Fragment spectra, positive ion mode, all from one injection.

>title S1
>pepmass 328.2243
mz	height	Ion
86.0955	1483	C5H12N+
116.0708	851	C5H10NO2+
120.0790	236
129.1041	206
136.0736	213
143.1192	130
168.1416	153
169.1342	611	C9H17N2O+
182.0515	269
183.1504	997	C10H19N2O+
185.1624	333
197.1279	818	C10H17N2O2+
208.0302	211
211.1448	1091	C11H19N2O2+
213.1600	2025	C11H21N2O2+
214.1639	237
215.1401	4851	C10H19N2O3+
216.1427	376
217.1410	175
229.1547	693	C11H21N2O3+ (loss of C5H9NO)
230.1620	147
231.1696	240	C11H23N2O3+ (loss of C5H7NO)
274.1531	308
310.2140	145
311.1976	213	C16H27N2O4+ (loss of NH3)
326.1567	183
326.1909	240
328.2245	10000	precursor
//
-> Tentatively Ile-Pro-Val, CCC(C)C(N)C(=O)N1CCCC1C(=O)NC(C(=O)O)C(C)C or a related isomer (C16H29N3O4, [M+H]+). Estimated probability 0.51. Retention time: 2.5 min.
Possible structures for C16H29N3O4 [M+H]+ (probability): Ile-Pro-Val, CCC(C)C(N)C(=O)N1CCCC1C(=O)NC(C(=O)O)C(C)C (14%); Leu-Pro-Val, CC(C)CC(N)C(=O)N1CCCC1C(=O)NC(C(=O)O)C(C)C (6%); Leu-Val-Pro, CC(C)CC(N)C(=O)NC(C(=O)N1CCCC1C(=O)O)C(C)C (3%); something else (77%)

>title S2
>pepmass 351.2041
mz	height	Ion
86.0949	1192
116.0697	405
120.0771	317
123.0548	10000	C6H7N2O+
124.0577	541
129.0990	327
136.0747	679
187.1110	226
193.0993	425
207.1121	546	C11H15N2O2+
208.1464	951
209.1479	340
221.0955	317
229.1557	289
235.1135	407
236.1396	6187	C12H18N3O2+
237.1407	986
351.2039	5786	precursor
//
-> Best ion formula, uncertain: C17H27N4O4+. Estimated probability 0.54. Retention time: 2.5 min.

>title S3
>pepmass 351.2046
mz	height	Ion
86.0950	920
116.0690	704
120.0791	390
123.0550	10000	C6H7N2O+
124.0589	711
129.1015	256
136.0773	444
207.1145	209
208.1453	1431	C11H18N3O+
229.1593	395
236.1404	6333	C12H18N3O2+
237.1446	1113
349.1963	223
351.2045	5757	precursor
//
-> C17H27N4O4+; most likely C17H26N4O4 as [M+H]+. No structure assigned. Likely class: Carboxylic acids and derivatives. Estimated probability 0.77. Retention time: 2.5 min.

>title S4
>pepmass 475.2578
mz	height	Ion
86.0935	1211
116.0709	656	C5H10NO2+
136.0761	1560	C8H10NO+
169.1344	1161	C9H17N2O+
197.1316	3967	C15H17+
199.1058	656
201.1213	720
215.1398	1965	C10H19N2O3+
223.1573	548	C13H21NO2+•
233.1307	2537
234.1387	506
243.1324	1054
259.1099	912	C17H13N3+•
261.1293	1147	C19H17O+
263.1380	591	C14H19N2O3+
279.1315	1311	C9H19N4O6+
309.1076	584	C14H17N2O6+
334.2098	627
360.1920	2144	C19H26N3O4+
361.1910	662	C23H25N2O2+
362.2049	698
376.1925	634
377.1971	513
472.2259	506
473.2320	1246
473.2683	2386
473.7430	563
475.2578	10000	precursor
//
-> C24H35N4O6+; most likely C24H34N4O6 as [M+H]+. No structure assigned. This scan alone may not settle the call. Estimated probability 0.84. Retention time: 2.5 min.
Possible structures for C24H34N4O6 [M+H]+ (probability): CC(C)C(N)C(=O)N1CCCC1C(=O)NC(Cc1ccc(O)cc1)C(=O)N1CCCC1C(=O)O (in silico) (7%); CC(C)C(NC(=O)C1CCCN1C(=O)C(N)Cc1ccc(O)cc1)C(=O)N1CCCC1C(=O)O (in silico) (3%); something else (90%)

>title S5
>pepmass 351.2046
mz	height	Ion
84.0780	286
86.0959	983	C5H12N+
116.0695	572
120.0808	831	C8H10N+
123.0552	10000	C6H7N2O+
124.0581	461
129.1047	244
132.1030	286
136.0728	268
147.1107	256
187.1058	265
191.0842	211
208.1470	1069	C13H20O2+•
209.1486	590	C8H21N2O4+
229.1541	580	C11H21N2O3+
233.0885	259
233.1691	301
236.1406	5342	C12H18N3O2+
237.0987	256
237.1413	595
252.0913	244
261.1569	348
351.2037	4695	precursor
//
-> C17H27N4O4+; most likely C17H26N4O4 as [M+H]+. No structure assigned. Likely class: Carboxylic acids and derivatives. Estimated probability 0.76. Retention time: 2.5 min.

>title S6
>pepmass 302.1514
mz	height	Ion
86.0956	901	C5H12N+
112.0829	478
114.0564	1559
116.0718	1658	C5H10NO2+
120.0806	522	C8H10N+
123.1177	496	C9H15+
129.0980	594
130.0651	1982	C9H8N+
132.0443	432	C8H6NO+
132.0800	2072	C9H10N+
132.1039	504
159.0656	532
159.0925	10000	C10H11N2+
160.0950	1090
169.0986	450
169.1264	460
170.0613	739	C11H8NO+
193.1385	1450
200.1208	640
216.1232	496
216.1429	460
235.1169	468
250.1593	496
251.7689	442
285.1264	5513
286.1287	757
300.1966	1693
302.1500	3198	precursor
//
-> [M+H]+ of C16H19N3O3; probably trp-pro, NC(Cc1c[nH]c2ccccc12)C(=O)N1CCCC1C(=O)O or a near isomer. Likely class: Carboxylic acids and derivatives. Estimated probability 0.80. Retention time: 2.5 min.
Possible structures for C16H19N3O3 [M+H]+ (probability): trp-pro, NC(Cc1c[nH]c2ccccc12)C(=O)N1CCCC1C(=O)O (80%); O=C(NC(=O)C1CCCN1)C(O)Cc1c[nH]c2ccccc12 (3%); something else (17%)

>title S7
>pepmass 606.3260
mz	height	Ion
116.0708	635	C5H10NO2+
120.0820	1373	C8H10N+
129.0664	1566	C5H9N2O2+
136.0747	1401	C6H8N4+•
186.0896	1732
203.1062	476	C13H15O2+
213.1232	649	C10H17N2O3+
218.1164	642
229.1315	1083
233.1656	2671	C14H21N2O+
257.1231	1932
259.1868	724	C10H23N6O2+
261.1308	656	C8H17N6O4+
261.1589	1152
287.1732	518
299.1714	670
302.1472	518	C11H20N5O5+
318.1876	1311
319.1878	469
328.1510	559
333.1617	600	C21H21N2O2+
346.1728	849	C13H24N5O6+
360.1465	490	C19H22NO6+
446.2502	566
517.2844	600	C21H39N7O8+•
603.2941	980
604.2980	1781
606.3261	10000	precursor
//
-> Best ion formula, uncertain: C28H44N7O8+. Estimated probability 0.59. Retention time: 2.5 min.

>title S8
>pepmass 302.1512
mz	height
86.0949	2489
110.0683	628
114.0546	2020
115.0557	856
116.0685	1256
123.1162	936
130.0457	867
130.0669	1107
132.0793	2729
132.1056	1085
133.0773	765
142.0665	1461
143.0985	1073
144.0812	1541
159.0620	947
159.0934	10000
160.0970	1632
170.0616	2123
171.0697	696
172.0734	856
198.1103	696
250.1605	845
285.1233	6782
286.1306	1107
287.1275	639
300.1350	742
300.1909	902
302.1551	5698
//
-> Losses from the precursor: NH3 to 285.1233. Fragments with one fitting formula: 144.0812 C10H10N+, 123.1162 C9H15+, 114.0546 C5H8NO2+. Retention time: 2.5 min.

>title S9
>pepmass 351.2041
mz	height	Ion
84.0428	564
85.0281	851	C4H5O2+
86.0953	3037
110.0699	1934
116.0708	989	C5H10NO2+
120.0802	3269	C8H10N+
123.0552	10000	C6H7N2O+
132.1042	483
136.0741	1070
159.1132	633	C7H15N2O2+
166.0873	495	C9H12NO2+
169.1023	1047	C13H13+
187.1100	1047	C11H13N3+•
192.0685	645
207.1158	645
208.1448	1220	C11H18N3O+
209.1682	495
229.1568	1140	C14H19N3+•
236.1414	7456	C14H20O3+•
237.0852	2485
237.1406	2163
239.1173	575	C15H15N2O+
244.1685	529
245.2365	529
312.1577	645
349.1437	794
349.6880	875
351.2023	6538	precursor
//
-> Best ion formula, uncertain: C17H27N4O4+. Estimated probability 0.54. Retention time: 2.5 min.

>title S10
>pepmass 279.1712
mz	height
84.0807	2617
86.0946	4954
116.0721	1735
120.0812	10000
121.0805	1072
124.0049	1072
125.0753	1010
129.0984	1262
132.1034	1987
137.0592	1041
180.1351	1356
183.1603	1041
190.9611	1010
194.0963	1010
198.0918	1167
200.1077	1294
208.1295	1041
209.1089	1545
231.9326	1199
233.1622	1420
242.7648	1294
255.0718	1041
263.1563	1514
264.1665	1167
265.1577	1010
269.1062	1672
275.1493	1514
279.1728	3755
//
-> C15H23N2O3+; most likely C15H22N2O3 as [M+H]+. No structure assigned. Retention time: 2.5 min.

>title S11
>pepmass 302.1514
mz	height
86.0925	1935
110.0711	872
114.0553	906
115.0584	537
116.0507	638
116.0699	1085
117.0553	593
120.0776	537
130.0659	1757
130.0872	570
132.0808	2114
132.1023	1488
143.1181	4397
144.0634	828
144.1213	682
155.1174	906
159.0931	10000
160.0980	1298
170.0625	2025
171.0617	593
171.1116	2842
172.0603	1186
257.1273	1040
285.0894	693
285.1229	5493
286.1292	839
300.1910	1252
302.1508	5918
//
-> The ion is C16H20N3O3+. Retention time: 2.6 min.

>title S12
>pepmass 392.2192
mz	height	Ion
86.0948	1123
102.0556	390	C4H8NO2+
104.0533	374
110.0727	554
116.0712	401	C5H10NO2+
120.0796	1296
129.0996	786
130.0631	432
136.0750	2404	C8H10NO+
169.0683	422
201.1232	364	C9H17N2O3+
203.0841	728
218.1457	411
226.1544	690	C11H20N3O2+
229.1217	970	C15H17O2+
229.1554	4929	C11H21N2O3+
230.1608	448
233.1299	1154	C13H17N2O2+
245.1337	501	C19H17+
246.1173	401
261.1223	659	C14H17N2O3+
274.1165	501
275.1227	564
279.1381	844	C19H19O2+
295.1291	438	C14H19N2O5+ (loss of C6H11N)
384.2130	453
390.1933	980
392.2186	10000	precursor
//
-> Best ion formula, uncertain: C20H30N3O5+. Estimated probability 0.58. Retention time: 2.6 min.
Possible structures for C20H29N3O5 [M+H]+ (probability): Tyr-Pro-Ile, CCC(C)C(NC(=O)C1CCCN1C(=O)C(N)Cc1ccc(O)cc1)C(=O)O (21%); Tyr-Pro-Leu, CC(C)CC(NC(=O)C1CCCN1C(=O)C(N)Cc1ccc(O)cc1)C(=O)O (9%); Tyr-Ile-Pro, CCC(C)C(NC(=O)C(N)Cc1ccc(O)cc1)C(=O)N1CCCC1C(=O)O (4%); Leu-Tyr-Pro, CC(C)CC(N)C(=O)NC(Cc1ccc(O)cc1)C(=O)N1CCCC1C(=O)O (4%); something else (62%)

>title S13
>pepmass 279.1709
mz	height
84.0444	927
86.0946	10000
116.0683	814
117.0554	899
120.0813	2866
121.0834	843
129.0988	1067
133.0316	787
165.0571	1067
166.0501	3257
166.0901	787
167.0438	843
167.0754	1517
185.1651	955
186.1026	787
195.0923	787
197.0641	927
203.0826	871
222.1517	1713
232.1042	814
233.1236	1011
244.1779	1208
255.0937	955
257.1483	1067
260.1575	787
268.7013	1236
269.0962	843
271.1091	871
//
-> The ion is C15H23N2O3+. Retention time: 2.6 min.

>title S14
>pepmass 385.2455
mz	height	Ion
86.0948	2766
104.0504	619	C7H6N+
110.0710	1044	C5H8N3+
116.0694	851
120.0812	1112	C8H10N+
128.1070	590	C7H14NO+
129.0679	687
129.1033	1432	C6H13N2O+
130.0865	725	C6H12NO2+
136.0774	1731
143.1173	986	C7H15N2O+
147.1118	803
157.1018	706	C12H13+
159.0914	928	C10H11N2+
169.1342	629	C9H17N2O+
183.1139	812	C9H15N2O2+
187.0659	725
215.1402	7524	C10H19N2O3+
216.1499	1006	C15H20O+•
218.0962	1035
221.1308	832
229.1560	10000	C11H21N2O3+
230.1578	1711
246.0961	648
367.1878	812
382.8710	1209
383.2243	1558
385.2430	1953	precursor
//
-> C18H33N4O5+; most likely C18H32N4O5 as [M+H]+. No structure assigned. Estimated probability 0.88. Retention time: 2.6 min.

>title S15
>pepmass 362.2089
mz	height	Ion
86.0946	292
100.0743	477
116.0701	2673	C5H10NO2+
120.0804	5879	C8H10N+
121.0831	457
131.0487	189
201.1395	969	C13H17N2+
202.1250	678
204.1031	163
215.1391	179
217.1354	223
219.1471	248
229.1551	250
230.1187	1359	C14H16NO2+
245.1272	183
247.1454	7183	C14H19N2O2+
248.1473	831
263.1402	4199	C14H19N2O3+ (loss of C5H9NO)
264.1427	618
265.1548	153
345.1824	652	C19H25N2O4+ (loss of NH3)
360.1945	613
362.2090	10000	precursor
//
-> Tentatively Val-Phe-Pro, CC(C)C(N)C(=O)NC(Cc1ccccc1)C(=O)N1CCCC1C(=O)O or a related isomer (C19H27N3O4, [M+H]+). Likely class: Carboxylic acids and derivatives. Estimated probability 0.52. Retention time: 2.6 min.

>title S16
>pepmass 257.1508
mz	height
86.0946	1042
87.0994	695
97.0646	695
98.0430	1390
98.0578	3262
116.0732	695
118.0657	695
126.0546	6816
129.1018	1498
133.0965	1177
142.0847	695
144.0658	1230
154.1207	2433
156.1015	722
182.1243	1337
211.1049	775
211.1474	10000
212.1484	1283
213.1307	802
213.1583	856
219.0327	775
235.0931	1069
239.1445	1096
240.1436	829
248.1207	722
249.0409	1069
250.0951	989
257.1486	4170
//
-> C12H21N2O4+; most likely C12H20N2O4 as [M+H]+. No structure assigned. Retention time: 2.6 min.

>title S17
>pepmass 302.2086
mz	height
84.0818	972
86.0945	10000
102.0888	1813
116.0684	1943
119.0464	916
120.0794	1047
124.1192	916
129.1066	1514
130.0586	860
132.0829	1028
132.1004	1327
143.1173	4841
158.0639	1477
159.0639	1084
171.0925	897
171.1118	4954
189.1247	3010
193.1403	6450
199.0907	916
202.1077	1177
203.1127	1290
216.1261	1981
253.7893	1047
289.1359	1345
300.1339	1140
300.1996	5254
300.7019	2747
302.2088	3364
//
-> The ion is C14H28N3O4+. This scan alone may not settle the call. Retention time: 2.6 min.

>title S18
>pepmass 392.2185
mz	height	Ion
86.0951	4707
104.0519	1580
112.0758	1221	C6H10NO+
116.0685	1710
120.0819	3225	C8H10N+
121.0803	912
129.1021	1417	C6H13N2O+
136.0751	4902	C8H10NO+
229.1563	4431	C11H21N2O3+
230.1611	1221
232.1205	1157	C13H16N2O2+•
233.1035	1140	C13H15NO3+•
247.1237	1466	C17H15N2+
249.1623	1694
261.1293	2476	C19H17O+
265.1557	977	C14H21N2O3+
271.1652	1449	C13H23N2O4+
272.1718	1042
274.1555	1058	C15H20N3O2+
276.1289	1026
277.1522	2800
278.1587	928
309.1851	1010	C19H23N3O+•
311.6792	1140
323.8551	1808
332.6770	928
333.1990	928
392.2200	10000	precursor
//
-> C20H30N3O5+; most likely C20H29N3O5 as [M+H]+. No structure assigned. This scan alone may not settle the call. Estimated probability 0.71. Retention time: 2.6 min.
Possible structures for C20H29N3O5 [M+H]+ (probability): Tyr-Pro-Ile, CCC(C)C(NC(=O)C1CCCN1C(=O)C(N)Cc1ccc(O)cc1)C(=O)O (6%); Tyr-Pro-Leu, CC(C)CC(NC(=O)C1CCCN1C(=O)C(N)Cc1ccc(O)cc1)C(=O)O (5%); something else (89%)

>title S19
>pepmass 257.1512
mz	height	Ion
98.0577	5767
126.0562	3652
127.0553	1743	C10H7+
127.0984	1411
130.0630	1121
130.0839	1370
132.9571	1079
147.0439	1868	C9H7O2+
151.0747	1204	C9H11O2+
155.9659	996
158.0782	1121
163.0795	1328
177.0084	1411
182.1150	3528
192.1011	1121	C11H14NO2+ (loss of CH7NO2)
202.1092	1038	C12H14N2O+•
203.1145	1494
211.1439	10000	C11H19N2O2+ (loss of CH2O2)
212.1471	996
222.0705	1411
235.1175	1204
236.0209	955
237.0714	1038
238.1150	1079
239.0926	955
239.1404	3486	C12H19N2O3+ (loss of H2O)
244.1286	996
257.1503	4026	precursor
//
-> C12H21N2O4+; most likely C12H20N2O4 as [M+H]+. No structure assigned. Likely class: Carboxylic acids and derivatives. Estimated probability 0.74. Retention time: 2.6 min.

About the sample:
Species: Mus musculus
MS platform: maXis
Preparation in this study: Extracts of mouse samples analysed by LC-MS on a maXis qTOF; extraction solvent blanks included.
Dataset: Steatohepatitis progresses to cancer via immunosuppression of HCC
